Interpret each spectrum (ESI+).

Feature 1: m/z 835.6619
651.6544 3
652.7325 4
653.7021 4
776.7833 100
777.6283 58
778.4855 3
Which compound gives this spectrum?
Ion formula C47H93N2NaO6P+; adduct and structure open. A better scan would help confirm this. Some main peaks are unassigned, so the spectrum may be mixed. Retention 62.1 min.

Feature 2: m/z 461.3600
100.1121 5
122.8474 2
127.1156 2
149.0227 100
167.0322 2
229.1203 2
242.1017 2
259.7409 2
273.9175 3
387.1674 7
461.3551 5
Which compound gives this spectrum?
Ion C29H49O4+, likely [M+H]+ of C29H48O4; structure open. Likely class: Benzene and substituted derivatives. Retention 62.4 min.
Annotated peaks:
  m/z 149.0227 C8H5O3+
Possible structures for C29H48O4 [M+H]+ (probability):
  1-O-decyl 2-O-undecyl benzene-1,2-dicarboxylate, CCCCCCCCCCCOC(=O)c1ccccc1C(=O)OCCCCCCCCCC, p=0.16
  2-henicosoxycarbonylbenzoic acid, CCCCCCCCCCCCCCCCCCCCCOC(=O)c1ccccc1C(=O)O, p=0.10
  2-O-heptan-2-yl 1-O-tetradecyl benzene-1,2-dicarboxylate, CCCCCCCCCCCCCCOC(=O)c1ccccc1C(=O)OC(C)CCCCC, p=0.03
  not listed, p=0.71

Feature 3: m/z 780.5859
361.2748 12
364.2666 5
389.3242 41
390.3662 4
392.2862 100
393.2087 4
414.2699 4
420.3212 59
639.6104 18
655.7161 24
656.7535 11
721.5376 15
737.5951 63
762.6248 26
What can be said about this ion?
Ion formula probably C45H83NO7P+. Retention 62.1 min.

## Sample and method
Organism: Mus musculus
Mass spectrometer: LTQ Orbitrap Velos Pro
This injection: method: lipidomics LC-MS/MS positive mode, LTQ Orbitrap Velos Pro; time: 7 days; material: lung
Dataset: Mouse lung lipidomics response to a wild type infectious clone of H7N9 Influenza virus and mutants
